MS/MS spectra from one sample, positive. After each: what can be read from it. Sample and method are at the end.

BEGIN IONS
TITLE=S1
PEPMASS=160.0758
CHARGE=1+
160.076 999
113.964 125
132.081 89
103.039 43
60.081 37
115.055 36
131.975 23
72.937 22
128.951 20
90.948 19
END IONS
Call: Ion formula C10H10NO+; adduct and structure open. Retention 28 s.

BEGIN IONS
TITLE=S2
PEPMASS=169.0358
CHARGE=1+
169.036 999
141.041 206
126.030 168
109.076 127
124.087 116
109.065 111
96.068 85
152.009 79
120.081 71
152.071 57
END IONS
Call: Tentatively Uric acid, O=c1[nH]c(=O)c2[nH]c(O)nc2[nH]1 (C5H4N4O3, [M+H]+). Retention 34 s.

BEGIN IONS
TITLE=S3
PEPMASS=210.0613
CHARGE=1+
129.019 999 C5H5O4+ loss of CH7NO3
157.013 378 C6H5O5+ loss of 2 H2O + NH3
147.029 353 C5H7O5+ loss of CH5NO2
139.003 257
94.065 233
146.060 175
192.066 154
175.024 135 C6H7O6+ loss of H2O + NH3
136.076 125
151.075 110
END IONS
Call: Tentatively Citric acid, O=C(O)CC(O)(CC(=O)O)C(=O)O (C6H8O7, [M+NH4]+). Retention 37 s.
Structure candidates for C6H8O7 [M+NH4]+, most likely first: Citric acid, O=C(O)CC(O)(CC(=O)O)C(=O)O, p=0.56; something else, p=0.44

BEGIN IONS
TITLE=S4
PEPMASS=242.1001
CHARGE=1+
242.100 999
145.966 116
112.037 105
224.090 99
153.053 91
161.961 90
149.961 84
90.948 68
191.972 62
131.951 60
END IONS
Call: Tentative composition C9H17NNaO5+. Retention 32 s.

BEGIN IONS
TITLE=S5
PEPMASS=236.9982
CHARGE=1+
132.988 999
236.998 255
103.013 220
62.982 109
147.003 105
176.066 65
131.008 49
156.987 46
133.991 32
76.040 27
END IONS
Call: Reads as inorganic or metal-containing ion. This scan alone may not settle the call. Retention 21 s.

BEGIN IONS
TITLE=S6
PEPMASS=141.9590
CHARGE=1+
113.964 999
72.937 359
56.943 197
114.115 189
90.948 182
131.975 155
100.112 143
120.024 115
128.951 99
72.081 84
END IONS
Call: Reads as inorganic or metal-containing ion. Retention 26 s.

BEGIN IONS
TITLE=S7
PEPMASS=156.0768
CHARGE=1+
110.071 999 C5H8N3+ histidine immonium
79.021 438
156.077 196 C6H10N3O2+ precursor
95.060 79 C5H7N2+ loss of CH3NO2
111.075 53
69.045 49 C3H5N2+ loss of C3H5NO2
111.055 48 C5H7N2O+ loss of CH3NO
88.039 37
83.061 33
125.071 27
END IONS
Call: [M+H]+ of C6H9N3O2, probably histidine, NC(Cc1c[nH]cn1)C(=O)O. Class: Carboxylic acids and derivatives. Retention 19 s.
Structure candidates for C6H9N3O2 [M+H]+, most likely first: histidine, NC(Cc1c[nH]cn1)C(=O)O, p=0.89; something else, p=0.11

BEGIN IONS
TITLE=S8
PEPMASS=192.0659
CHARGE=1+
146.060 999 C9H8NO+ loss of CH2O2
129.019 814
174.055 464 C10H8NO2+ loss of H2O
139.003 451
94.065 444 C6H8N+ loss of C4H2O3
150.055 312 C8H8NO2+ loss of C2H2O
157.013 302
99.008 195 C4H3O3+ loss of C6H7N
104.050 162 C7H6N+ loss of C3H4O3
132.045 162 C8H6NO+ loss of C2H4O2
END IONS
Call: Tentative composition C10H10NO3+. Retention 33 s.

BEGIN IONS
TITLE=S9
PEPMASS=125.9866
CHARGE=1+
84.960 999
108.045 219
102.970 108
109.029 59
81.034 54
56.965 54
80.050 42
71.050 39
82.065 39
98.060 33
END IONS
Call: Likely calcium adduct ion: CaC3H4NO2+. Retention 36 s.

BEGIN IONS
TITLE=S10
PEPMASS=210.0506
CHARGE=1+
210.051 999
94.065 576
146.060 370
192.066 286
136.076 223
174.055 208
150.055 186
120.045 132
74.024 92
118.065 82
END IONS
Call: Low-mass fragments fit 74.024 C2H4NO2+. Formula: undetermined. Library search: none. Retention 30 s.

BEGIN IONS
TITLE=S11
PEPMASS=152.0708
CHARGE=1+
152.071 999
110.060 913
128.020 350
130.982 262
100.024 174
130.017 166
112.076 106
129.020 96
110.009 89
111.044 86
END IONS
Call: Ion formula C8H10NO2+; adduct and structure open. Possibly formed in the source. Retention 29 s.

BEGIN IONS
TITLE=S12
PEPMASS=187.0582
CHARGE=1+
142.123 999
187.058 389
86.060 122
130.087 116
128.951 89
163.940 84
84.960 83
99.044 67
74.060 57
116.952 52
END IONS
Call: Tentative composition C6H12NaO5+. Another ion of the same compound would help confirm this. Much of the strong signal is not assigned to this ion. Retention 25 s.

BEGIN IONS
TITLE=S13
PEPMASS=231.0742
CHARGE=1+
85.029 999 C4H5O2+
173.081 172 C9H12NNaO+•
60.081 107
102.055 54 C4H8NO2+
186.113 41
144.102 25
128.951 25
86.032 21
56.050 20
END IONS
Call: [M+Na]+ of C10H12N2O3, probably Kynurenine, Nc1ccccc1C(=O)CC(N)C(=O)O. Retention 33 s.
Structure candidates for C10H12N2O3 [M+Na]+, most likely first: Kynurenine, Nc1ccccc1C(=O)CC(N)C(=O)O, p=0.84; something else, p=0.16

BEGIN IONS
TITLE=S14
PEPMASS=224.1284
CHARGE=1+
60.081 999 C3H10N+ protonated trimethylamine
165.055 978 C9H9O3+ loss of C3H9N
224.128 752 C12H18NO3+ precursor
123.044 511 C7H7O2+
147.044 328 C9H7O2+ loss of C3H11NO
119.049 191 C8H7O+
145.050 112
104.993 101
166.058 97
155.975 89
END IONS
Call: [M]+ of C12H18NO3, probably tyrosine betaine, C[N+](C)(C)C(Cc1ccc(O)cc1)C(=O)O. Retention 24 s.
Structure candidates for C12H18NO3 [M]+, most likely first: tyrosine betaine, C[N+](C)(C)C(Cc1ccc(O)cc1)C(=O)O, p=0.72; something else, p=0.28

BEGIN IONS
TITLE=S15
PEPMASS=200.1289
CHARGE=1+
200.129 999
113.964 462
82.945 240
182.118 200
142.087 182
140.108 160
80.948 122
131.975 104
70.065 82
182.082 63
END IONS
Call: Tentative composition C10H18NO3+. Retention 22 s.

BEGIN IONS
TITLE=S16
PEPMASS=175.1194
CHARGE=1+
160.076 999
70.066 963 C4H8N+
175.119 800 C6H15N4O2+ precursor
60.056 641
116.071 615 C5H10NO2+ loss of CH5N3
128.107 320
130.098 236 C5H12N3O+ loss of CH3NO
159.077 220
158.093 181 C6H12N3O2+ loss of NH3
128.951 155
END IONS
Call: Ion formula C6H15N4O2+; adduct and structure open. Class: Carboxylic acids and derivatives. Retention 25 s.

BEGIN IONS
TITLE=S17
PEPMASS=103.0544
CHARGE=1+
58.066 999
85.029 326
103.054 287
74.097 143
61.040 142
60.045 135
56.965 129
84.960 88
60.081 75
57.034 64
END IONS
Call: Tentative composition C8H7+. Another ion of the same compound would help confirm this. Much of the strong signal is not assigned to this ion. Retention 33 s.

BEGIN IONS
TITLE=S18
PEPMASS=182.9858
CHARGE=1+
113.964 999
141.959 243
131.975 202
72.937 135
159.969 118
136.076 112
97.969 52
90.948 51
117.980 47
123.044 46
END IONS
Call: Reads as inorganic or metal-containing ion. Retention 33 s.

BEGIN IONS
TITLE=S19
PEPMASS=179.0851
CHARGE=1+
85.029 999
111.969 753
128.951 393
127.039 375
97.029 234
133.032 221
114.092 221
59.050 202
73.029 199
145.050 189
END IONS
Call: Low-mass fragments fit 114.092 C6H12NO+, 73.029 C3H5O2+, 59.050 C3H7O+. Formula: undetermined. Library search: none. Retention 35 s.

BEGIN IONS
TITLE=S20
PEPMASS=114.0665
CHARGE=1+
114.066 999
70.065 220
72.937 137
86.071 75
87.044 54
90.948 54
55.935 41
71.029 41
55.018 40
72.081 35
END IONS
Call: Ion formula C4H8N3O+; adduct and structure open. Retention 26 s.

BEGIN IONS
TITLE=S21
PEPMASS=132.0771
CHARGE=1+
90.055 999 C3H8NO2+ loss of CH2N2
132.077 633 C4H10N3O2+ precursor
86.097 363
91.058 37
87.055 34
70.065 28
114.066 23
87.100 22
69.070 20
END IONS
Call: [M+H]+ of C4H9N3O2, probably Creatine, CN(CC(=O)O)C(=N)N. Class: Carboxylic acids and derivatives. Retention 18 s.
Structure candidates for C4H9N3O2 [M+H]+, most likely first: Creatine, CN(CC(=O)O)C(=N)N, p=0.89; something else, p=0.11

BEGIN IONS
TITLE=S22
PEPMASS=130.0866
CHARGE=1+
84.045 999 C4H6NO+ loss of C2H6O
84.081 581 C5H10N+ loss of CH2O2
130.087 168 C6H12NO2+ precursor
86.096 95 C5H12N+ loss of CO2
85.048 48
85.084 37
90.055 34
END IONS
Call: Tentatively Pipecolic acid, O=C(O)C1CCCCN1 (C6H11NO2, [M+H]+). Retention 19 s.
Structure candidates for C6H11NO2 [M+H]+, most likely first: Pipecolic acid, O=C(O)C1CCCCN1, p=0.69; something else, p=0.31

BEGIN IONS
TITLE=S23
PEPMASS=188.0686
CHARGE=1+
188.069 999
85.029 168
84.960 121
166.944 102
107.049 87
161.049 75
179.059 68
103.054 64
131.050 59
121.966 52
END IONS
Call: Ion formula C9H11NNaO2+; adduct and structure open. Another ion of the same compound would help confirm this. Retention 30 s.

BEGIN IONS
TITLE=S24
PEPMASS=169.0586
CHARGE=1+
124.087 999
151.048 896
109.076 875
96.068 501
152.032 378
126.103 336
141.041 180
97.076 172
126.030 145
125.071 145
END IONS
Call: Ion formula C5H10N2NaO3+; adduct and structure open. Retention 17 s.

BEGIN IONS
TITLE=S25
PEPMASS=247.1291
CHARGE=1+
72.081 999 C4H10N+
118.086 826 C5H12NO2+
84.045 417 C4H6NO+
184.097 276 C9H14NO3+ loss of CH5NO2
80.948 240
130.050 209 C5H8NO3+
247.129 181 C10H19N2O5+ precursor
230.102 172 C10H16NO5+ loss of NH3
156.102 56 C8H14NO2+ loss of C2H5NO3
124.087 50
END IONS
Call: Tentatively gamma-glutamylvaline, CC(C)C(NC(=O)CCC(N)C(=O)O)C(=O)O (C10H18N2O5, [M+H]+). Retention 27 s.
Structure candidates for C10H18N2O5 [M+H]+, most likely first: gamma-glutamylvaline, CC(C)C(NC(=O)CCC(N)C(=O)O)C(=O)O, p=0.70; 2-amino-5-[[(1S)-1-carboxybutyl]amino]-5-oxopentanoic acid, CCCC(NC(=O)CCC(N)C(=O)O)C(=O)O, p=0.04; something else, p=0.26

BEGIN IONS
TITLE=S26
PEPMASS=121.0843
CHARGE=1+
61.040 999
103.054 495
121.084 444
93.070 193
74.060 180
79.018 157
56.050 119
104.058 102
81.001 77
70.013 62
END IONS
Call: Tentative composition C8H10N+. What was isolated is the M+1 isotope of that ion. Retention 36 s.

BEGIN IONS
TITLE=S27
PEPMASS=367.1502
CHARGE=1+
188.071 999 C11H10NO2+
146.060 224 C9H8NO+
229.097 192 C13H13N2O2+
132.081 169 C9H10N+
156.081 161 C11H10N+
230.081 161 C13H12NO3+
144.081 146 C10H10N+
189.075 135
205.098 125 C11H13N2O2+
258.113 124 C15H16NO3+
END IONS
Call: Tentatively Tryptophan 2-C-mannoside, NC(Cc1c(C2OC(CO)C(O)C(O)C2O)[nH]c2ccccc12)C(=O)O (C17H22N2O7, [M+H]+). Retention 34 s.
Structure candidates for C17H22N2O7 [M+H]+, most likely first: Tryptophan 2-C-mannoside, NC(Cc1c(C2OC(CO)C(O)C(O)C2O)[nH]c2ccccc12)C(=O)O, p=0.52; 1-beta-D-Glucopyranosyl-L-tryptophan, NC(Cc1cn(C2OC(CO)C(O)C(O)C2O)c2ccccc12)C(=O)O, p=0.17; something else, p=0.31

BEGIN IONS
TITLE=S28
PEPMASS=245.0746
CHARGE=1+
245.074 999 C7H14N2NaO6+ precursor
203.053 257 C6H12NaO6+ loss of CH2N2
132.077 121
80.948 64
143.032 49 C4H8NaO4+
229.032 39
204.056 35
82.945 26
120.004 22
118.087 22 C5H12NO2+
END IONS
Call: Tentative composition C7H14N2NaO6+. Retention 16 s.
Structure candidates for C7H14N2O6 [M+Na]+, most likely first: NC(=O)NC1OC(CO)C(O)C(O)C1O, p=0.33; something else, p=0.67

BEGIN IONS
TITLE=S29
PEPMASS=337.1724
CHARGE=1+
169.036 999 C5H5N4O3+
118.086 194 C5H12NO2+
72.081 125 C4H10N+
170.039 62
70.065 62 C4H8N+
173.140 47 C7H17N4O+
159.028 38
162.050 34
177.087 33
201.088 31
END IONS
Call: Likely formula C12H24N4O7 ([M+H]+, ion C12H25N4O7+). This scan alone may not settle the call. Retention 19 s.

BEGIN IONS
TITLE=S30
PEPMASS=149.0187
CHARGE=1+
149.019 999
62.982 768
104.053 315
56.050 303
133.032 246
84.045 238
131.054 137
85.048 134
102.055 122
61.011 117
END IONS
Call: Formula: undetermined. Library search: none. Retention 25 s.

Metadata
Species: Homo sapiens
Instrument: Q Exactive
Study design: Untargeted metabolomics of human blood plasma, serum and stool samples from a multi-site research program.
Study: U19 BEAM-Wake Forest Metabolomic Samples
Tags: Serum, Plasma, Fecal
